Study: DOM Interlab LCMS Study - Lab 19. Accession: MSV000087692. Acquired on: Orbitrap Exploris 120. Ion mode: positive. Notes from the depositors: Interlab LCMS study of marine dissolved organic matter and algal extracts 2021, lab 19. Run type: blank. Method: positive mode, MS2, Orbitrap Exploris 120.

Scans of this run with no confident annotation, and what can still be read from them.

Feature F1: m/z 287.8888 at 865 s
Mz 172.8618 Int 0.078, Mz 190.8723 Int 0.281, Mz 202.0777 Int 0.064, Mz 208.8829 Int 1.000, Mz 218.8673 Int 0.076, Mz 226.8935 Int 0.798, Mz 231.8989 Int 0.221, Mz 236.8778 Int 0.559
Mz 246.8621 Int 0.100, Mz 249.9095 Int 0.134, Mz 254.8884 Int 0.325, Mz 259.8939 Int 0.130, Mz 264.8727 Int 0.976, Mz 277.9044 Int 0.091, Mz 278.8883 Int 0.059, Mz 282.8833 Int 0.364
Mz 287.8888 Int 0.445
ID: Reads as inorganic or metal-containing ion.

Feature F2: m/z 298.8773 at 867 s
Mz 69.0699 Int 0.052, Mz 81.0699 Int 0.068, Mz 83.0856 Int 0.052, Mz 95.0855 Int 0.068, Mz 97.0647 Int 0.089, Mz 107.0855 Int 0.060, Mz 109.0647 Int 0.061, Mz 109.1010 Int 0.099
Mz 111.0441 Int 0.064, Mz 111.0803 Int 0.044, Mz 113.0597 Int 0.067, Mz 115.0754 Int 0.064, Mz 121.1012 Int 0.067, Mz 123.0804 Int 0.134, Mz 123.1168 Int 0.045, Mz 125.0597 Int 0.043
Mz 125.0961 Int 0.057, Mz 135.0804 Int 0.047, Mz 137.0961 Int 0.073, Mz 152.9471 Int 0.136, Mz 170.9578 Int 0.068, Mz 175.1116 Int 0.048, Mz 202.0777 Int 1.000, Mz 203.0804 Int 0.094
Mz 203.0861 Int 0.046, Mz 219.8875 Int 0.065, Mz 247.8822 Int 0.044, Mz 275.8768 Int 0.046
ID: Small ions: 97.0647 C6H9O+, 95.0855 C7H11+, 83.0856 C6H11+, 81.0699 C6H9+, 69.0699 C5H9+.

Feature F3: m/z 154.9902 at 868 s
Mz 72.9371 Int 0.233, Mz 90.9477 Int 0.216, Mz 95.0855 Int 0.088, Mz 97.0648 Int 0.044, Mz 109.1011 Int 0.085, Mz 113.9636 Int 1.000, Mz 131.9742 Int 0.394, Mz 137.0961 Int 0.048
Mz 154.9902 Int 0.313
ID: Reads as inorganic or metal-containing ion.

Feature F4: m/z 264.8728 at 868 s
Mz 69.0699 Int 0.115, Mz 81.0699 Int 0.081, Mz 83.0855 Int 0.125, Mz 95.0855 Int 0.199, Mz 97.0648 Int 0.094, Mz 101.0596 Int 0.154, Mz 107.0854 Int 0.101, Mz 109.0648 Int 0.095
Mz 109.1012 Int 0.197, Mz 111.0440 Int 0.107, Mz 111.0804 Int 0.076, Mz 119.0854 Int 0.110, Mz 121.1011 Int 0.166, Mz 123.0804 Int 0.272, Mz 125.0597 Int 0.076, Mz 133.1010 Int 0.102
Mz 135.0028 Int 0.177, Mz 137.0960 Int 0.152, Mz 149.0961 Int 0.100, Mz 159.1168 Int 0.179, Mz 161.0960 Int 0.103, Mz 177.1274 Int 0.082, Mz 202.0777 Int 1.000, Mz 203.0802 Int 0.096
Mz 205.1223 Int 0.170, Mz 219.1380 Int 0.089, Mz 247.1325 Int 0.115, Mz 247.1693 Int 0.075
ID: Unassigned.

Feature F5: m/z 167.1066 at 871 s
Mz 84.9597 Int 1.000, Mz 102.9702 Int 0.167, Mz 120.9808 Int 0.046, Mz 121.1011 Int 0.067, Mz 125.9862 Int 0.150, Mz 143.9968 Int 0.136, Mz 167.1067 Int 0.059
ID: Ion formula probably C10H15O2+. Much of the strong signal is not assigned to this ion.

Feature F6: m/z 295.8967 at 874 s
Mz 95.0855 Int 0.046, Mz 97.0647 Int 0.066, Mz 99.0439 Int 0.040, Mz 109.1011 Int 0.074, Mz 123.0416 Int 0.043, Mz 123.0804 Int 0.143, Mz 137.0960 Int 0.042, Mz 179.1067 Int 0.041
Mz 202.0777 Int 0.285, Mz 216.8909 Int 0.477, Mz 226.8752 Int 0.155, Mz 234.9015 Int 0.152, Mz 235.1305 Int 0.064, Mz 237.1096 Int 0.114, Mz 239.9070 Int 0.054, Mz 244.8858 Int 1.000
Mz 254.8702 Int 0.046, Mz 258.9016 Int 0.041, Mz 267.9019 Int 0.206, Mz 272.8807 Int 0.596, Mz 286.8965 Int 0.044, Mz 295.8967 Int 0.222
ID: Losses from the precursor: CO to 267.9019.

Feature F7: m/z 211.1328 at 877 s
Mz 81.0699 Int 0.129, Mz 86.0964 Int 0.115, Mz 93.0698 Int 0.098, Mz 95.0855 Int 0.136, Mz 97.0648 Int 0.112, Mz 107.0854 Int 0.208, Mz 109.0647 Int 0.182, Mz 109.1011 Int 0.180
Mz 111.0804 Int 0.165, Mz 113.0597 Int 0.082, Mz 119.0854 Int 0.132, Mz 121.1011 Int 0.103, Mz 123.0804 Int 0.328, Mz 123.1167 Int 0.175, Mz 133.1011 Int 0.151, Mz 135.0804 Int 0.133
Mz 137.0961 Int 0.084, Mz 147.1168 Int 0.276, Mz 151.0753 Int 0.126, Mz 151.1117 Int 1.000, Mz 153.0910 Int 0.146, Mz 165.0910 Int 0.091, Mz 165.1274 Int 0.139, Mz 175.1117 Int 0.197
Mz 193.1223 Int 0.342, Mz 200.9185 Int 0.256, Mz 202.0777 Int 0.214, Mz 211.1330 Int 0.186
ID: Losses from the precursor: H2O to 193.1223, 2 H2O to 175.1117, C2H4O2 to 151.1117, CH2O2 + H2O to 147.1168. Small ions: 165.1274 C11H17O+, 165.0910 C10H13O2+, 153.0910 C9H13O2+, 151.1117 C10H15O+, 151.0753 C9H11O2+, 147.1168 C11H15+, 135.0804 C9H11O+, 133.1011 C10H13+, 119.0854 C9H11+, 113.0597 C6H9O2+, 111.0804 C7H11O+, 109.1011 C8H13+, 109.0647 C7H9O+, 107.0854 C8H11+, 97.0648 C6H9O+, 95.0855 C7H11+, 93.0698 C7H9+, 86.0964 C5H12N+, 81.0699 C6H9+.

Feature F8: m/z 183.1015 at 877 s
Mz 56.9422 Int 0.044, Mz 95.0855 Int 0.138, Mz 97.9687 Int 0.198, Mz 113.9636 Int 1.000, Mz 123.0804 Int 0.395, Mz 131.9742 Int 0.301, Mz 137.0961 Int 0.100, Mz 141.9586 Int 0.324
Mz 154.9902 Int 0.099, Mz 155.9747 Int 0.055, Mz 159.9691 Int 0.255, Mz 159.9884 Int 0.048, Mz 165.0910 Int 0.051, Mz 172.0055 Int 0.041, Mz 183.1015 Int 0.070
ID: Composition C10H15O3+; not identified further. Another ion of the same compound would help confirm this. Much of the strong signal is not assigned to this ion.

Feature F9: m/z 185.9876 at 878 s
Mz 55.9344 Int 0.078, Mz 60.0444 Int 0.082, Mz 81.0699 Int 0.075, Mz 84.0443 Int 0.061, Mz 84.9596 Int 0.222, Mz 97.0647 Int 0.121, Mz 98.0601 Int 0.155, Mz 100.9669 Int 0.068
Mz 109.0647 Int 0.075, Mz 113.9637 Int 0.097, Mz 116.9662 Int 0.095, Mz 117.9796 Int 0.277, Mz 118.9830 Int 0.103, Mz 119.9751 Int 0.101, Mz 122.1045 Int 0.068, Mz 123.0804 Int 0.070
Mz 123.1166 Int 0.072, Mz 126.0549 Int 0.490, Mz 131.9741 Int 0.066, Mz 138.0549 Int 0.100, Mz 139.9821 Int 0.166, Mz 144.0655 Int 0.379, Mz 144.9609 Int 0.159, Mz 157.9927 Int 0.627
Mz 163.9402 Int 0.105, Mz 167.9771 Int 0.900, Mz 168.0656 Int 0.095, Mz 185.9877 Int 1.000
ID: Losses from the precursor: H2O to 167.9771, CO to 157.9927, CH2O2 to 139.9821.

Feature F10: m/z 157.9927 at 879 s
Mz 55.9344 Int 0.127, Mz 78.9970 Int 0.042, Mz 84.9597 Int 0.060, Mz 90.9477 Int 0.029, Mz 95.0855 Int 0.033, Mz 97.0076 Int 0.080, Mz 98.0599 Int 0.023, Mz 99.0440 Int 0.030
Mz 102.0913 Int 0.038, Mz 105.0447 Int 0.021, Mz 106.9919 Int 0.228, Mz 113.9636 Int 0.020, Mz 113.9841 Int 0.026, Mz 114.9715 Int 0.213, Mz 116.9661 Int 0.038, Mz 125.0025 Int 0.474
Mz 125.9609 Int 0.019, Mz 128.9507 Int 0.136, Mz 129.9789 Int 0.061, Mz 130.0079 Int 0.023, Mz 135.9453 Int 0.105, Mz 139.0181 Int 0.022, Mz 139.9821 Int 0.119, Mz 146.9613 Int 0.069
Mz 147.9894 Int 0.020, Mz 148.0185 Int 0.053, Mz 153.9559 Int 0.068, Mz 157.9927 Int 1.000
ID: Losses from the precursor: H2O to 139.9821.

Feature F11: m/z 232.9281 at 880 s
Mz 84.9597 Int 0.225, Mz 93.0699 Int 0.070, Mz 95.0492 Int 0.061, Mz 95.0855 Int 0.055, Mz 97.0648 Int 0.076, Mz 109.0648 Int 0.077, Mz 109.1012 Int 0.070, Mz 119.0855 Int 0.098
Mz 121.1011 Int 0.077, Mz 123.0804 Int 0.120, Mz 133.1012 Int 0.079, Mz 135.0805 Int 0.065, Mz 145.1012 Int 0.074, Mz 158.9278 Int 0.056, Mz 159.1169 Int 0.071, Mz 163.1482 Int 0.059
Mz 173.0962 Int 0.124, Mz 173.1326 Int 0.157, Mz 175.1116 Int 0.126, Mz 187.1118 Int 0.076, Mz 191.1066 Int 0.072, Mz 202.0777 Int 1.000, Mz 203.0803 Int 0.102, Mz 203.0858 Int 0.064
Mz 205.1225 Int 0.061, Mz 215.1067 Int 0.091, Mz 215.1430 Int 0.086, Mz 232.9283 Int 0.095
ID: Unassigned.

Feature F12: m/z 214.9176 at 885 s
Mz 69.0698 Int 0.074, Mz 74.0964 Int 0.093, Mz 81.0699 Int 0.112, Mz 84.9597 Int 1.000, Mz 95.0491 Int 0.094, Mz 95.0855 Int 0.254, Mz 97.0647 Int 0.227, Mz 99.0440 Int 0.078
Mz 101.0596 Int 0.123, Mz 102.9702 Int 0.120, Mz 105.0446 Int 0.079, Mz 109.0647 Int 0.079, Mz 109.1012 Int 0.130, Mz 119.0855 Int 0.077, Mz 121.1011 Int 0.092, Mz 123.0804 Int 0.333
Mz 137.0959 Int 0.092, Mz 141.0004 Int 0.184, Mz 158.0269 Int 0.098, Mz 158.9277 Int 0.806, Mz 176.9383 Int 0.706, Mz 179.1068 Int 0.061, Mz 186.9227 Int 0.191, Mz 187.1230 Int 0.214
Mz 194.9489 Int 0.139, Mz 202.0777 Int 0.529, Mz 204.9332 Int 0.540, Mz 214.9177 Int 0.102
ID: Losses from the precursor: CO to 186.9227.

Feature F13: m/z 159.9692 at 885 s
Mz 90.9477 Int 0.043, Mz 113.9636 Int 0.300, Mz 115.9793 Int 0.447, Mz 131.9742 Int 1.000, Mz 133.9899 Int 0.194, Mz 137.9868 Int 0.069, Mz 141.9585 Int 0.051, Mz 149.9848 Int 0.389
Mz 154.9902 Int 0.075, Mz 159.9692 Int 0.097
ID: Reads as inorganic or metal-containing ion.

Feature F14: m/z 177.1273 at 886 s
Mz 43.0178 Int 0.140 C2H3O+, Mz 59.0492 Int 0.076 C3H7O+, Mz 81.0699 Int 0.064 C6H9+, Mz 91.0542 Int 0.066 C7H7+, Mz 93.0698 Int 0.142 C7H9+, Mz 95.0855 Int 0.071 C7H11+, Mz 105.0699 Int 0.081 C8H9+, Mz 107.0855 Int 0.240 C8H11+
Mz 114.9715 Int 0.326, Mz 117.0698 Int 0.088 C9H9+, Mz 119.0855 Int 0.357 C9H11+, Mz 121.0647 Int 0.083 C8H9O+, Mz 121.1012 Int 0.244, Mz 128.9507 Int 0.191, Mz 131.0855 Int 0.258 C10H11+, Mz 132.9821 Int 0.062
Mz 135.0805 Int 0.281 C9H11O+, Mz 135.1168 Int 0.333 C10H15+, Mz 135.9454 Int 0.061, Mz 144.0934 Int 0.096, Mz 146.9614 Int 0.094, Mz 149.0233 Int 1.000, Mz 149.0961 Int 0.271 C10H13O+, Mz 149.1324 Int 0.069 C11H17+
Mz 159.0804 Int 0.171, Mz 159.1168 Int 0.780 C12H15+, Mz 172.9522 Int 0.094, Mz 177.1274 Int 0.904 C12H17O+ (precursor)
ID: Composition C12H17O+; not identified further.

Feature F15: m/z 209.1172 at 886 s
Mz 81.0699 Int 0.170 C6H9+, Mz 93.0698 Int 0.219 C7H9+, Mz 95.0855 Int 0.238 C7H11+, Mz 97.0647 Int 0.162 C6H9O+, Mz 107.0855 Int 0.377 C8H11+, Mz 109.0647 Int 0.248 C7H9O+, Mz 109.1011 Int 0.155 C8H13+, Mz 113.0596 Int 0.254 C6H9O2+
Mz 121.1011 Int 0.428, Mz 123.0804 Int 0.500, Mz 135.0804 Int 0.301 C9H11O+, Mz 135.1168 Int 0.458 C10H15+, Mz 139.1118 Int 0.263 C9H15O+, Mz 139.9821 Int 0.176, Mz 144.9611 Int 0.165, Mz 145.1011 Int 0.249 C11H13+
Mz 149.0961 Int 0.626 C10H13O+, Mz 151.0753 Int 0.384 C9H11O2+, Mz 151.1117 Int 0.153 C10H15O+, Mz 157.9927 Int 0.591, Mz 163.1117 Int 0.353 C11H15O+, Mz 167.1067 Int 0.357 C10H15O2+, Mz 167.9771 Int 0.764, Mz 185.9876 Int 1.000
Mz 191.1067 Int 0.385 C12H15O2+, Mz 191.1429 Int 0.161, Mz 202.0777 Int 0.744, Mz 209.1173 Int 0.637 C12H17O3+ (precursor)
ID: Composition C12H17O3+; not identified further.

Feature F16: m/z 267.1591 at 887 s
Mz 69.0699 Int 0.153 C5H9+, Mz 81.0699 Int 0.209 C6H9+, Mz 83.0855 Int 0.152 C6H11+, Mz 95.0855 Int 0.261 C7H11+, Mz 97.0647 Int 0.221 C6H9O+, Mz 98.9841 Int 0.158, Mz 107.0855 Int 0.168 C8H11+, Mz 109.0648 Int 0.504 C7H9O+
Mz 109.1012 Int 0.326 C8H13+, Mz 113.0596 Int 0.222 C6H9O2+, Mz 119.0855 Int 0.182 C9H11+, Mz 121.1011 Int 0.425, Mz 123.0804 Int 0.919, Mz 133.1012 Int 0.147 C10H13+, Mz 139.0754 Int 0.156 C8H11O2+, Mz 161.1325 Int 0.147 C12H17+
Mz 163.1118 Int 0.215 C11H15O+, Mz 169.0859 Int 0.800 C9H13O3+, Mz 189.1273 Int 0.196 C13H17O+, Mz 202.0777 Int 0.896, Mz 209.0783 Int 0.199, Mz 209.1172 Int 0.257 C12H17O3+, Mz 215.8947 Int 0.143, Mz 216.8910 Int 0.635
Mz 234.9015 Int 0.199, Mz 243.8894 Int 0.276, Mz 244.8858 Int 1.000, Mz 267.1579 Int 0.502 C15H23O4+ (precursor)
ID: Likely formula C15H22O4 ([M+H]+, ion C15H23O4+).

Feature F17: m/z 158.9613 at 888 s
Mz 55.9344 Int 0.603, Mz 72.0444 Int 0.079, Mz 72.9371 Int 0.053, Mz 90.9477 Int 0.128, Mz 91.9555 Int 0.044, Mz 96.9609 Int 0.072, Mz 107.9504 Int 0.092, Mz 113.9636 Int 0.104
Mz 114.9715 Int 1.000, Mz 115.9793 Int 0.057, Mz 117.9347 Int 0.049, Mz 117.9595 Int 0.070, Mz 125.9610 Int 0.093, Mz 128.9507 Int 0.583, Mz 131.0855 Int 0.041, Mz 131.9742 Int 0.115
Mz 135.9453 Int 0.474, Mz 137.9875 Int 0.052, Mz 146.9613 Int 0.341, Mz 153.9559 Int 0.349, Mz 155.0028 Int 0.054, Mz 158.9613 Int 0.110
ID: Reads as inorganic or metal-containing ion.

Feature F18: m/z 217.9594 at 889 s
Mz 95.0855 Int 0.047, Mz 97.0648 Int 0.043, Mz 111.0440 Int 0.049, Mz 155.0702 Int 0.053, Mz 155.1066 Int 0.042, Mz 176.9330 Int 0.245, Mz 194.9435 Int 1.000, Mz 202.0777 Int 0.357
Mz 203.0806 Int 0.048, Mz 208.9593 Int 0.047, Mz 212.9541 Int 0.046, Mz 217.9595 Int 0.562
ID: Reads as salt cluster ion (C4H7NO3NaK2+).

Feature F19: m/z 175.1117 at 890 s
Mz 43.0178 Int 0.053 C2H3O+, Mz 59.0491 Int 0.046 C3H7O+, Mz 69.0335 Int 0.036 C4H5O+, Mz 81.0699 Int 0.045 C6H9+, Mz 84.9597 Int 0.049, Mz 87.0441 Int 0.173, Mz 88.0215 Int 0.200, Mz 91.0542 Int 0.059 C7H7+
Mz 92.9003 Int 0.070, Mz 93.0698 Int 0.042 C7H9+, Mz 95.0855 Int 0.046 C7H11+, Mz 97.0647 Int 0.037 C6H9O+, Mz 98.9841 Int 0.047, Mz 105.0699 Int 0.089 C8H9+, Mz 119.0855 Int 0.281 C9H11+, Mz 130.0321 Int 0.187
Mz 131.0855 Int 0.047 C10H11+, Mz 133.1012 Int 0.266 C10H13+, Mz 133.9268 Int 0.201, Mz 133.9301 Int 0.050, Mz 142.0777 Int 0.050 C11H10+•, Mz 147.0805 Int 0.116 C10H11O+, Mz 147.1168 Int 0.170 C11H15+, Mz 151.9374 Int 0.302
Mz 151.9408 Int 0.049, Mz 157.1011 Int 0.138 C12H13+, Mz 160.0883 Int 0.064 C11H12O+•, Mz 175.1117 Int 1.000 C12H15O+ (precursor)
ID: Composition C12H15O+; not identified further.
